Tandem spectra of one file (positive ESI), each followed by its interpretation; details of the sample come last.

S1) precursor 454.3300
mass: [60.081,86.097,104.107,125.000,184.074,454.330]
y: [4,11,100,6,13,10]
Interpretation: Probably LPC O-14:0, C22H48NO6P, as [M+H]+. Retention time: 5.7 min.
Peaks:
86.097 = C5H12N+
104.107 = C5H14NO+
125.000 = C2H6O4P+
184.074 = C5H15NO4P+
454.330 = C22H49NO6P+ precursor

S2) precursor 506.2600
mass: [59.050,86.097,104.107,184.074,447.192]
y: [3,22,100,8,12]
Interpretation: By mass alone: 104.107 C5H14NO+, 86.097 C5H12N+. Commonly read as 104.107 (choline), though other structures fit. Candidate ion formulas, none certain: C23H40NO11+, score 0.73. Retention time: 5.6 min.

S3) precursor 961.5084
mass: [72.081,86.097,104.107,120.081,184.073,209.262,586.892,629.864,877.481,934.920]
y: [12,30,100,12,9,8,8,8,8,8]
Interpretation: By mass alone: 120.081 C8H10N+, 104.107 C5H14NO+, 86.097 C5H12N+, 72.081 C4H10N+. Commonly read as 104.107 (choline), though other structures fit. Retention time: 5.8 min.

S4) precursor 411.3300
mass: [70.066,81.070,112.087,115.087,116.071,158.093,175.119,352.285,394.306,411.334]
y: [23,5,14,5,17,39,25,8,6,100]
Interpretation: By mass alone: 116.071 C5H10NO2+, 115.087 C5H11N2O+, 112.087 C5H10N3+, 81.070 C6H9+, 70.066 C4H8N+. Commonly read as 70.066 (proline immonium), though other structures fit. Retention time: 5.5 min.

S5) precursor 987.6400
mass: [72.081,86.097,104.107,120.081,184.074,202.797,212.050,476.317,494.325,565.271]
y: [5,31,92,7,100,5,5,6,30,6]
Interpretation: Tentative composition C48H97N2O14P2+. Retention time: 5.8 min.
Peaks:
72.081 = C4H10N+
86.097 = C5H12N+
104.107 = C5H14NO+
120.081 = C8H10N+
184.074 = C5H15NO4P+
476.317 = C31H42NO3+

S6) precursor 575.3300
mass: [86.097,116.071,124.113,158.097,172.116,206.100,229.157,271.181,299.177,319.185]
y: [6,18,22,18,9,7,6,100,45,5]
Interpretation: By mass alone: 158.097 C11H12N+, 124.113 C8H14N+, 116.071 C5H10NO2+, 86.097 C5H12N+. Retention time: 5.5 min.

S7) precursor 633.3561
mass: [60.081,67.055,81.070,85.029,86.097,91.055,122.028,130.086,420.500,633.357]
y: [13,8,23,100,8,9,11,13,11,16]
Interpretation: By mass alone: 91.055 C7H7+, 86.097 C5H12N+, 85.029 C4H5O2+, 81.070 C6H9+, 67.055 C5H7+, 60.081 C3H10N+. Commonly read as 85.029 (the acylcarnitine marker), though other structures fit. Candidate ion formulas, none certain: C34H53N2O7S+, score 0.15. Retention time: 5.6 min.

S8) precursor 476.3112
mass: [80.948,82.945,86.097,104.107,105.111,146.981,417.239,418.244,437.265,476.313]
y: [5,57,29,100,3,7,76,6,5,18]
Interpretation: Probably LPC O-14:0, C22H48NO6P, as [M+Na]+. Retention time: 5.7 min.
Peaks:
86.097 = C5H12N+
104.107 = C5H14NO+
146.981 = C2H5NaO4P+
417.239 = C19H39NaO6P+ loss of C3H9N
476.313 = C22H48NNaO6P+ precursor

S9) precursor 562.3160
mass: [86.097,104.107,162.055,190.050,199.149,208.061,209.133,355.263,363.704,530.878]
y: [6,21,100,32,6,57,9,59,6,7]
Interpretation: Candidate ion formulas, none certain: C34H44NO6+, score 0.64. If C34H44NO6+: fragment formulas: 355.263 C24H35O2+, 209.133 C16H17+, 208.061 C10H10NO4+, 199.149 C15H19+, 190.050 C10H8NO3+, 162.055 C9H8NO2+, 104.107 C5H14NO+, 86.097 C5H12N+. Retention time: 5.5 min.

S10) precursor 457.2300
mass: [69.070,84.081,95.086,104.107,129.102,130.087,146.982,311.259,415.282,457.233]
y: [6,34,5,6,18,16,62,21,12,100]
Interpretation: By mass alone: 130.087 C6H12NO2+, 129.102 C6H13N2O+, 104.107 C5H14NO+, 95.086 C7H11+, 84.081 C5H10N+, 69.070 C5H9+. Commonly read as 84.081 (lysine or pipecolate immonium), though other structures fit. Retention time: 5.8 min.

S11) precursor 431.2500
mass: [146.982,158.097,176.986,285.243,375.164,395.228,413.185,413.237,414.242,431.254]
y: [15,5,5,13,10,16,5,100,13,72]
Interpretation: Neutral losses: 2 H2O to 395.228. By mass alone: 158.097 C11H12N+. Retention time: 5.7 min.

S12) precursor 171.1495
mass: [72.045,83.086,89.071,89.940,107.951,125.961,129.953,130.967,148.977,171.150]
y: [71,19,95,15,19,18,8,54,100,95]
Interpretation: Tentative composition C9H19N2O+. Retention time: 5.4 min.

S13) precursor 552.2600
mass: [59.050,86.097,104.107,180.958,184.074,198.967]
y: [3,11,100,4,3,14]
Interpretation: By mass alone: 104.107 C5H14NO+, 86.097 C5H12N+. Commonly read as 104.107 (choline), though other structures fit. Candidate ion formulas, none certain: C26H43NNaO8S+, score 0.45. Retention time: 5.6 min.

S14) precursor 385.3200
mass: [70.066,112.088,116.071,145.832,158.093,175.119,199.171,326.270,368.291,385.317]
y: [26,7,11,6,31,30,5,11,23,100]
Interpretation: [M+H]+ of C20H40N4O3; a weak lead is C14:0 N-Acyl Arginine, CCCCCCCCCCCCCC(=O)NC(CCCN=C(N)N)C(=O)O or something close to it. Retention time: 5.4 min.
Peaks:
70.066 = C4H8N+
112.088 = C5H10N3+
116.071 = C5H10NO2+
158.093 = C6H12N3O2+
175.119 = C6H15N4O2+
326.270 = C19H36NO3+ loss of CH5N3
368.291 = C20H38N3O3+ loss of NH3
385.317 = C20H41N4O3+ precursor

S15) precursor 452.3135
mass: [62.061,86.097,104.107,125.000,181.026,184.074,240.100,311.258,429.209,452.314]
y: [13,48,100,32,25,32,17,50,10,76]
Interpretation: C22H47NO6P+; most likely C22H46NO6P as [M+H]+. No structure assigned. Likely class: Glycerophospholipids. Retention time: 5.8 min.
Peaks:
62.061 = C2H8NO+
86.097 = C5H12N+
104.107 = C5H14NO+
125.000 = C2H6O4P+
181.026 = C5H10O5P+
184.074 = C5H15NO4P+
240.100 = C8H19NO5P+
311.258 = C19H35O3+
452.314 = C22H47NO6P+ precursor

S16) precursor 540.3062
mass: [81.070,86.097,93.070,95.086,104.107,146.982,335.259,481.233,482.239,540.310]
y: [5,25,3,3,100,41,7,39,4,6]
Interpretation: A weak lead: LPC 18:3, C26H48NO7P, [M+Na]+. Retention time: 5.7 min.
Peaks:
81.070 = C6H9+
86.097 = C5H12N+
104.107 = C5H14NO+
146.982 = C2H5NaO4P+
335.259 = C21H35O3+
481.233 = C23H39NaO7P+ loss of C3H9N
540.310 = C26H48NNaO7P+ precursor

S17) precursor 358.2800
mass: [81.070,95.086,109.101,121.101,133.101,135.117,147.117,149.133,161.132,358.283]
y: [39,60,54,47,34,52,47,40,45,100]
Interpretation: By mass alone: 149.133 C11H17+, 147.117 C11H15+, 135.117 C10H15+, 133.101 C10H13+, 121.101 C9H13+, 109.101 C8H13+, 95.086 C7H11+, 81.070 C6H9+. Retention time: 5.6 min.

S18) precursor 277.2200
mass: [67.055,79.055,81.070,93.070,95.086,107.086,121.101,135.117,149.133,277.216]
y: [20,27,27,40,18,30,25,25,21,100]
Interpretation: By mass alone: 67.055 C5H7+. Candidate ion formulas, none certain: C15H33O2S+, score 0.16. Retention time: 5.6 min.

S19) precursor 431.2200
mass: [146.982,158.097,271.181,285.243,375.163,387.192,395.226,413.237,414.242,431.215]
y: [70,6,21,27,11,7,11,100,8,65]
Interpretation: By mass alone: 158.097 C11H12N+. Retention time: 5.6 min.

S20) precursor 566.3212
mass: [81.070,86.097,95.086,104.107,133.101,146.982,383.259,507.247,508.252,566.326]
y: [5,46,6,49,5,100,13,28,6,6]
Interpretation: C28H50NNaO7P+; most likely C28H50NO7P as [M+Na]+. No structure assigned. Likely class: Glycerophospholipids. Retention time: 5.9 min.
Peaks:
81.070 = C6H9+
86.097 = C5H12N+
95.086 = C7H11+
104.107 = C5H14NO+
133.101 = C10H13+
146.982 = C2H5NaO4P+
383.259 = C25H35O3+
507.247 = C25H41NaO7P+ loss of C3H9N
566.326 = C28H50NNaO7P+ precursor

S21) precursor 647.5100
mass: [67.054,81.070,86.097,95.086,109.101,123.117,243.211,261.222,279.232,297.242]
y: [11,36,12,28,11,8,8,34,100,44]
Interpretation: By mass alone: 123.117 C9H15+, 109.101 C8H13+, 95.086 C7H11+, 86.097 C5H12N+, 81.070 C6H9+, 67.054 C5H7+. Retention time: 5.8 min.

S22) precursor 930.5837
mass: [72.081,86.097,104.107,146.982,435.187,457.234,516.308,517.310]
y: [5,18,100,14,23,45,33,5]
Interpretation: By mass alone: 104.107 C5H14NO+, 86.097 C5H12N+. Commonly read as 104.107 (choline), 86.097 (leucine or isoleucine immonium), though other structures fit. Retention time: 5.8 min.

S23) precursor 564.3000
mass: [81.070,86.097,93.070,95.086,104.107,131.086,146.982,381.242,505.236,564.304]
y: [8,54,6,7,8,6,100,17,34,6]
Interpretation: By mass alone: 131.086 C10H11+, 104.107 C5H14NO+, 95.086 C7H11+, 93.070 C7H9+, 86.097 C5H12N+, 81.070 C6H9+. Commonly read as 86.097 (leucine or isoleucine immonium), though other structures fit. Retention time: 5.6 min.

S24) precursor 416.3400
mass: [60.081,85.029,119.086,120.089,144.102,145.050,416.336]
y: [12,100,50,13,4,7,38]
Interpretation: By mass alone: 119.086 C9H11+, 85.029 C4H5O2+, 60.081 C3H10N+. Commonly read as 85.029 (the acylcarnitine marker), though other structures fit. Retention time: 5.9 min.

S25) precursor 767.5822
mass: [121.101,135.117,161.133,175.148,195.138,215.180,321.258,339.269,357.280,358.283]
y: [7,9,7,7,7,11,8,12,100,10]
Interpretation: [M+H]+ of C48H78O7; a weak lead is CC(CCC(=O)OC1CCC2(C)C(CCC3C2CC(O)C2(C)C(C(C)CCC(=O)O)CCC32)C1)C1CCC2C3CCC4CC(O)CCC4(C)C3CC(O)C12C or something close to it. Likely class: Steroids and steroid derivatives. Retention time: 5.7 min.
Peaks:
121.101 = C9H13+
135.117 = C10H15+
161.133 = C12H17+
175.148 = C13H19+
195.138 = C12H19O2+
215.180 = C16H23+
321.258 = C24H33+
339.269 = C24H35O+
357.280 = C24H37O2+

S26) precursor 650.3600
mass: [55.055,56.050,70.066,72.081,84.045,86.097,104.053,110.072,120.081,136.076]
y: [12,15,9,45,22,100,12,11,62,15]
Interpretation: By mass alone: 136.076 C8H10NO+, 120.081 C8H10N+, 110.072 C5H8N3+, 86.097 C5H12N+, 84.045 C4H6NO+, 72.081 C4H10N+, 70.066 C4H8N+, 56.050 C3H6N+, 55.055 C4H7+. Commonly read as 120.081 (phenylalanine immonium), 86.097 (leucine or isoleucine immonium), 84.045 (glutamate or glutamine fragment), though other structures fit. Retention time: 5.6 min.

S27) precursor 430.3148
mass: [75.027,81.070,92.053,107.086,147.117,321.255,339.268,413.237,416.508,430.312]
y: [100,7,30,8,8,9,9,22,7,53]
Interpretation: C27H44NOS+; most likely C27H47NO3S as [M+H-2H2O]+. No structure assigned. This scan alone may not settle the call. Retention time: 5.9 min.
Ranked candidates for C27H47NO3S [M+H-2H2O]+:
0.17 CSCCNC(=O)CCC(C)C1CCC2C3C(O)CC4CC(O)CCC4(C)C3CCC12C
0.08 CSCCNC(=O)CCC(C)C1CCC2C3CC(O)C4CC(O)CCC4(C)C3CCC12C (in silico)
0.03 CSCCNC(=O)CCC(C)C1CCC2C3CCC4CC(O)CCC4(C)C3CC(O)C12C
0.72 other
Peaks:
75.027 = C3H7S+
81.070 = C6H9+
92.053 = C3H10NS+
107.086 = C8H11+
147.117 = C11H15+
339.268 = C24H35O+ loss of C3H9NS
430.312 = C27H44NOS+ precursor

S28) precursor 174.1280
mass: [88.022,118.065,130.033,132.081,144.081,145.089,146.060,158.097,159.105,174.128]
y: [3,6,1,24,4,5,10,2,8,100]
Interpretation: Likely 2,2,4-Trimethyl-1,2-dihydroquinoline, CC1=CC(C)(C)Nc2ccccc21 or a close isomer (C12H15N, [M+H]+). Likely class: Quinolines and derivatives. Retention time: 5.4 min.
Ranked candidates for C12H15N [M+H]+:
0.42 2,2,4-Trimethyl-1,2-dihydroquinoline, CC1=CC(C)(C)Nc2ccccc21
0.58 other
Peaks:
118.065 = C8H8N+ loss of C4H8
132.081 = C9H10N+ loss of C3H6
144.081 = C10H10N+ loss of C2H6
145.089 = C10H11N+•
158.097 = C11H12N+ loss of CH4
159.105 = C11H13N+•
174.128 = C12H16N+ precursor

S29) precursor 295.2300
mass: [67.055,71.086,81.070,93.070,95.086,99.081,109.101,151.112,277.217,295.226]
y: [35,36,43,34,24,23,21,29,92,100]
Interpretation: By mass alone: 95.086 C7H11+, 93.070 C7H9+, 81.070 C6H9+, 71.086 C5H11+, 67.055 C5H7+. Retention time: 5.9 min.

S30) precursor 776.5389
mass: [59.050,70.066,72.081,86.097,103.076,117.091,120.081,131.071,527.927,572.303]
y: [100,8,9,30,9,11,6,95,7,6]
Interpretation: By mass alone: 131.071 C6H11O3+, 120.081 C8H10N+, 103.076 C5H11O2+, 86.097 C5H12N+, 72.081 C4H10N+, 70.066 C4H8N+, 59.050 C3H7O+. Commonly read as 86.097 (leucine or isoleucine immonium), though other structures fit. Retention time: 5.5 min.

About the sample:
Species: Mus musculus
Instrument: Q Exactive
Material: colon
Extract: methanol-water (1:1)
Method: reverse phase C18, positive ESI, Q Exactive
Dataset: ABX 3D Mouse Plates 1-16
